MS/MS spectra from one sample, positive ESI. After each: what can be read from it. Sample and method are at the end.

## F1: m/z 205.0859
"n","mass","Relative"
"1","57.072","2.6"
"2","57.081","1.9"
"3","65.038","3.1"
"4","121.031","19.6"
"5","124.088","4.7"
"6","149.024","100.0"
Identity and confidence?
[M+H-H2O]+ of C12H14O4; probably Monobutyl phthalate, CCCCOC(=O)c1ccccc1C(=O)O or a near isomer. Confidence 0.86. tR 5.1 min.
Assigned peaks: m/z 149.024 C8H5O3+
Structure candidates for C12H14O4 [M+H-H2O]+, most likely first: 41% Monobutyl phthalate, CCCCOC(=O)c1ccccc1C(=O)O; 59% something else

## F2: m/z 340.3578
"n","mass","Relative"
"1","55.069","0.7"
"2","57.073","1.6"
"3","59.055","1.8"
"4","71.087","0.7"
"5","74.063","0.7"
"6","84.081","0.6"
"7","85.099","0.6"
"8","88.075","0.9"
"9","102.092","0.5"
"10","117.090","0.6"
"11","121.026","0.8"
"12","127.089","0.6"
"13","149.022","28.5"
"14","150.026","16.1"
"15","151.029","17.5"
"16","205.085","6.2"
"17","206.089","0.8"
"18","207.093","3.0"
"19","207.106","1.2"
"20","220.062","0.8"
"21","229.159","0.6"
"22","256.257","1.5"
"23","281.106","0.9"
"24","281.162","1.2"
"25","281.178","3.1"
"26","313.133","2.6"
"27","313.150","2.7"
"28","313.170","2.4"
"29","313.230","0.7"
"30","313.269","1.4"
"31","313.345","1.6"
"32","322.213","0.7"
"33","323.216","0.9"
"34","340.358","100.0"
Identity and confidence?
Best ion formula, uncertain: C22H46NO+. This spectrum alone may not be enough to confirm it. tR 5.1 min.

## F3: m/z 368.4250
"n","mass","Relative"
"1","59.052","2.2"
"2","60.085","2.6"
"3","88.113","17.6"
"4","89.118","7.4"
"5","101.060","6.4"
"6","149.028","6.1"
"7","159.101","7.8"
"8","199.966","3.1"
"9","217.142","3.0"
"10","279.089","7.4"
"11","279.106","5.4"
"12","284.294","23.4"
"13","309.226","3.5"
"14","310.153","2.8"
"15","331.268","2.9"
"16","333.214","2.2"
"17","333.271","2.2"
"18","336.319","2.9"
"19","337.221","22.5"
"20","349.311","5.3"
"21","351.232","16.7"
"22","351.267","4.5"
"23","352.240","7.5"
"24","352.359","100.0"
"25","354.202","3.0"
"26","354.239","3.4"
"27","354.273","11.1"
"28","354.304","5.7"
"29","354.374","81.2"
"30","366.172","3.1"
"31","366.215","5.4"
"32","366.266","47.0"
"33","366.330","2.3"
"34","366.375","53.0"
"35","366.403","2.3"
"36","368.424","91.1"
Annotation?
Best ion formula, uncertain: C25H54N+. Some main peaks are unassigned, so the spectrum may be mixed. tR 5.0 min.

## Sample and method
Organism or sample type: Mus musculus
Sample metadata: method: QTOF positive mode; sex: female; time: 1 year old; material: retinal tissue
Dataset: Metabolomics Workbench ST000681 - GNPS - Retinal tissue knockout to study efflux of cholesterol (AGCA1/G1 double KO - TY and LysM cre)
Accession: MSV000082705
